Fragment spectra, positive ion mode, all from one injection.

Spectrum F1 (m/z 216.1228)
93.070:13[C7H9+] 95.049:16[C6H7O+] 99.044:44[C5H7O2+] 101.060:15[C5H9O2+] 107.086:8[C8H11+] 111.080:13[C7H11O+] 121.065:8[C8H9O+] 135.080:15 139.075:22[C8H11O2+] 153.091:22[C9H13O2+] 163.075:16[C10H11O2+] 176.933:8 181.086:79[C10H13O3+] 182.089:9 192.948:9 193.947:12 194.944:100 199.097:9[C10H15O4+]
ID: C10H18NO4+; most likely C10H14O4 as [M+NH4]+. No structure assigned. Retention time: 68 s.
Ranked candidates for C10H14O4 [M+NH4]+: 0.11 1-(2-methyl-5-oxooxolan-2-yl)pentane-1,4-dione, CC(=O)CCC(=O)C1(C)CCC(=O)O1; 0.05 CC1C2OC3(C)CC(=O)C1CC3(O)O2; 0.84 other

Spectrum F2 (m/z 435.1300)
123.044:29[C7H7O2+] 139.041:20 147.046:12 151.039:70[C8H7O3+] 163.041:8 165.055:20[C9H9O3+] 181.052:12 193.051:4 205.085:4 239.091:32[C12H15O5+] 257.106:10 285.080:3 303.053:6 303.085:100[C16H15O6+] 304.089:21
ID: C21H23O10+; most likely C21H22O10 as [M+H]+. No structure assigned. Retention time: 69 s.
Ranked candidates for C21H22O10 [M+H]+: 0.10 OCC1OC2(Cc3c(cc(O)c4c3OC(c3ccc(O)c(O)c3)C(O)C4)O2)C(O)C1O; 0.08 Oc1ccc(C2Oc3c(c(O)cc4c3CC3(OCC(O)C(O)C3O)O4)CC2O)cc1O; 0.82 other

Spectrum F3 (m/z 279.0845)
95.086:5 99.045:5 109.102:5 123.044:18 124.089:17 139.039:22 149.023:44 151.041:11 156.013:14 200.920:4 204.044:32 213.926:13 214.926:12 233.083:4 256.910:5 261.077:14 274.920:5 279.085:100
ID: Low-mass fragments fit 109.102 C8H13+, 99.045 C5H7O2+, 95.086 C7H11+. Retention time: 69 s.

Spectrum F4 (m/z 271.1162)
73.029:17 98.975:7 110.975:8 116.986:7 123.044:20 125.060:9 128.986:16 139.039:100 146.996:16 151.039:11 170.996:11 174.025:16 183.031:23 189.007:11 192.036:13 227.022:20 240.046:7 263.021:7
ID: Low-mass fragments fit 73.029 C3H5O2+. Retention time: 69 s.

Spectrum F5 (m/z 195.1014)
99.044:20[C5H7O2+] 107.085:41[C8H11+] 109.065:19[C7H9O+] 109.959:27 113.964:22 121.101:15[C9H13+] 131.086:21[C10H11+] 135.044:23[C8H7O2+] 135.080:36 137.060:18[C8H9O2+] 149.096:40[C10H13O+] 149.961:17 151.075:21[C9H11O2+] 154.944:17 172.953:57 177.091:35[C11H13O2+] 190.964:22 195.102:100[precursor]
ID: C11H15O3+; most likely C11H14O3 as [M+H]+. No structure assigned. Retention time: 70 s.

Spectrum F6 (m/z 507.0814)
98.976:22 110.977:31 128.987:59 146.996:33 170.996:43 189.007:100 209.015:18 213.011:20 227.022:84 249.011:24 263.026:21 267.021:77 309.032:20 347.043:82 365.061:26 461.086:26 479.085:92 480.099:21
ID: Reads as metal adduct ion. Retention time: 71 s.

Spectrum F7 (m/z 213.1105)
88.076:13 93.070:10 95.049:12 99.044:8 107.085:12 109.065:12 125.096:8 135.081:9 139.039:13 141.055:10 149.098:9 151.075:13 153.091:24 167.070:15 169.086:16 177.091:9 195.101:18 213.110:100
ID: Precursor loses H2O to 195.101, 2 H2O to 177.091. Low-mass fragments fit 107.085 C8H11+, 93.070 C7H9+, 88.076 C4H10NO+. Retention time: 73 s.

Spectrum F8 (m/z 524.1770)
123.044:11[C7H7O2+] 139.039:11[C7H7O3+] 147.046:3 151.039:20[C8H7O3+] 165.057:4 181.050:5[C9H9O4+] 303.037:3 303.085:100[C16H15O6+] 304.089:21
ID: C24H30NO12+; most likely C24H26O12 as [M+NH4]+. No structure assigned. Retention time: 73 s.

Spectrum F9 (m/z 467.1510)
91.926:3 97.029:2[C5H5O2+] 123.045:6[C7H7O2+] 139.039:23[C7H7O3+] 155.072:6 185.045:7[C8H9O5+] 219.027:2[C9H8NaO5+] 223.097:7[C12H15O4+] 225.112:2[C12H17O4+] 248.989:3[C7H5O10+] 259.713:2 267.123:3[C14H19O5+] 274.910:2 304.097:8 305.103:7[C16H17O6+] 335.054:2 436.016:2 467.152:100[precursor]
ID: C20H28NaO11+; most likely C20H28O11 as [M+Na]+. No structure assigned. Another ion of the same compound would help confirm this. Retention time: 74 s.

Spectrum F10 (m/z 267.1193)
57.070:2[C4H9+] 81.071:2[C6H9+] 93.070:1[C7H9+] 95.086:2[C7H11+] 99.045:3[C5H7O2+] 109.066:2[C7H9O+] 121.066:1[C8H9O+] 123.045:3[C7H7O2+] 135.081:1 136.063:5 139.040:1[C7H7O3+] 165.055:1[C9H9O3+] 186.971:2 207.102:1[C12H15O3+] 209.082:8 249.112:1 251.092:1 267.119:100[precursor]
ID: Tentative composition C12H20NaO5+. This scan alone may not settle the call. Retention time: 75 s.

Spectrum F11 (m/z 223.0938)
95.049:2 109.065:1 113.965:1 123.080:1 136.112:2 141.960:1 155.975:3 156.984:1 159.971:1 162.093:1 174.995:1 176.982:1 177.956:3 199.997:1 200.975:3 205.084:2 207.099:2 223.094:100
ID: C10H16NaO4+; most likely C10H16O4 as [M+Na]+. No structure assigned. Retention time: 76 s.

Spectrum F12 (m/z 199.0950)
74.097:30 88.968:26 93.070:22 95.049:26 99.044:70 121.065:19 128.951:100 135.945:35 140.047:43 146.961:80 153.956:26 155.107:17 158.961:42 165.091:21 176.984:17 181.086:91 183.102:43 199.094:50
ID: Precursor loses CO2 to 155.107. Low-mass fragments fit 93.070 C7H9+. Retention time: 76 s.

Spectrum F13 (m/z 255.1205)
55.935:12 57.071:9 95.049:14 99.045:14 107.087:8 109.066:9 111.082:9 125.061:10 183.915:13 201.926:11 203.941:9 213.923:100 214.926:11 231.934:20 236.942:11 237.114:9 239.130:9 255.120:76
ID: Low-mass fragments fit 111.082 C7H11O+, 99.045 C5H7O2+, 57.071 C4H9+. Retention time: 77 s.

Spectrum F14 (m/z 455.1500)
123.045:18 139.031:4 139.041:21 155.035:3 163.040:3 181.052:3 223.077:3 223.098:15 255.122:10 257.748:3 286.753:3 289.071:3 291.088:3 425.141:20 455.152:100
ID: Tentative composition C28H23O6+. Retention time: 78 s.

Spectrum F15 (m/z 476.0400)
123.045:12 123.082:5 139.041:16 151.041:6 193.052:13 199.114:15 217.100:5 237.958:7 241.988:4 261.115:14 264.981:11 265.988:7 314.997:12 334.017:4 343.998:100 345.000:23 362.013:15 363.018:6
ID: Precursor loses C5H8O4 to 343.998. Retention time: 78 s.

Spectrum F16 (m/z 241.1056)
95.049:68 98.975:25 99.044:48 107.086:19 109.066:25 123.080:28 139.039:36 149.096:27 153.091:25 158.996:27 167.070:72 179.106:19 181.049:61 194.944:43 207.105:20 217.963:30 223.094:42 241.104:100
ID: Candidate ion formulas, none certain: C12H17O5+, score 0.65. If right, neutral C12H16O5, [M+H]+. Under C12H17O5+: fragments: 181.049 C9H9O4+, 179.106 C11H15O2+, 167.070 C9H11O3+, 153.091 C9H13O2+, 149.096 C10H13O+, 139.039 C7H7O3+, 109.066 C7H9O+, 107.086 C8H11+, 99.044 C5H7O2+, 95.049 C6H7O+. Precursor loses H2O to 223.094, C6H10O4 to 95.049. Retention time: 79 s.

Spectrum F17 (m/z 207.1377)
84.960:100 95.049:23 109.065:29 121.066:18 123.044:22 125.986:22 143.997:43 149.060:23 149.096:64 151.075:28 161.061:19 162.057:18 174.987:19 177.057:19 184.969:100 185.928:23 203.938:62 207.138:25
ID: Precursor loses C4H8 to 151.075. Retention time: 79 s.

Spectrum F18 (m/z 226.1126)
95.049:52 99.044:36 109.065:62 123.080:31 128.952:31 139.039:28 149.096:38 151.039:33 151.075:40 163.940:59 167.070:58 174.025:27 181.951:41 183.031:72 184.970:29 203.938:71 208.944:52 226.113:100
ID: Unassigned. Retention time: 80 s.

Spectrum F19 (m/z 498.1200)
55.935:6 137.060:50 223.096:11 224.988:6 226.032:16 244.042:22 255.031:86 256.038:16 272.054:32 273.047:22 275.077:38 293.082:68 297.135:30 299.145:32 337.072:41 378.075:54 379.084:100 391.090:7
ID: Candidate ion formulas, none certain: C25H24NO8S+, score 0.17. Retention time: 82 s.

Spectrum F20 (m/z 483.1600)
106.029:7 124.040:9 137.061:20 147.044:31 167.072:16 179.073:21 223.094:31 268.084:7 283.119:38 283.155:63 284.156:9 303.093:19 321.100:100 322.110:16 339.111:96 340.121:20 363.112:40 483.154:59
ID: Low-mass fragments fit 124.040 C6H6NO2+. Retention time: 82 s.

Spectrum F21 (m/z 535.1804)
114.111:5 139.040:6[C7H7O3+] 150.146:5 154.981:4 181.051:6 205.051:23[C11H9O4+] 297.824:6 305.696:5 373.133:42[C13H25O12+] 414.827:6 535.178:100[precursor]
ID: C24H32NaO12+; most likely C24H32O12 as [M+Na]+. No structure assigned. This scan alone may not settle the call. Retention time: 83 s.

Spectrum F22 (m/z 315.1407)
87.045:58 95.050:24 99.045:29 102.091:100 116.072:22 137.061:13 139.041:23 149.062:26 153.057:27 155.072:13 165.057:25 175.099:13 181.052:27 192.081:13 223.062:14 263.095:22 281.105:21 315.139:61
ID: Low-mass fragments fit 116.072 C5H10NO2+, 99.045 C5H7O2+, 95.050 C6H7O+, 87.045 C4H7O2+. Retention time: 83 s.

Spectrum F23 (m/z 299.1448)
83.050:3[C5H7O+] 89.060:10[C4H9O2+] 95.050:3[C6H7O+] 99.045:3[C5H7O2+] 100.112:16 133.086:4[C6H13O3+] 139.077:2 167.071:4 181.050:4 183.104:2 197.079:5 200.987:2 251.125:9[C12H20NaO4+] 252.133:2 281.135:13[C13H22NaO5+] 282.138:3 283.174:5 299.145:100[precursor]
ID: C13H24NaO6+; most likely C13H24O6 as [M+Na]+. No structure assigned. This scan alone may not settle the call. Retention time: 83 s.

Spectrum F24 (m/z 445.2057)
119.087:10 135.080:15 139.040:9 161.098:11 165.093:11 175.075:24[C11H11O2+] 175.114:11 181.052:9 187.112:16[C13H15O+] 189.093:9 201.130:11 203.107:23[C13H15O2+] 217.122:13[C14H17O2+] 229.125:11 247.132:49[C15H19O3+] 248.140:9 265.143:100[C15H21O4+] 266.145:21
ID: Likely dihydrophaseic acid 4-O-glucoside, CC(C=CC1(O)C2(C)COC1(C)CC(OC1OC(CO)C(O)C(O)C1O)C2)=CC(=O)O or a close isomer (C21H32O10, [M+H]+). Class: Prenol lipids. Retention time: 84 s.
Ranked candidates for C21H32O10 [M+H]+: 0.84 dihydrophaseic acid 4-O-glucoside, CC(C=CC1(O)C2(C)COC1(C)CC(OC1OC(CO)C(O)C(O)C1O)C2)=CC(=O)O; 0.16 other

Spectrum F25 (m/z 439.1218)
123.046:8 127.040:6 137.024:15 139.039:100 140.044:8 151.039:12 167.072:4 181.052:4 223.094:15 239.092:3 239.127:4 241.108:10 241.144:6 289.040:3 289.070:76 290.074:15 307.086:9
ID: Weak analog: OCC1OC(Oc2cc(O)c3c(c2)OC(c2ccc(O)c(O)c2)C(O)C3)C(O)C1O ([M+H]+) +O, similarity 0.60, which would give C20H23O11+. Candidate ion formulas, none certain: C14H24N4O10P+, score 0.15. Retention time: 84 s.

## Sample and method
Species: Homo sapiens
MS platform: Q Exactive
Preparation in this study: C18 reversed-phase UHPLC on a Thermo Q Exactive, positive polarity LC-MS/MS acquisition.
Material: feces
Method: C18 RP-UHPLC, positive mode, Q Exactive
Data set: ONR HumanStudy
MassIVE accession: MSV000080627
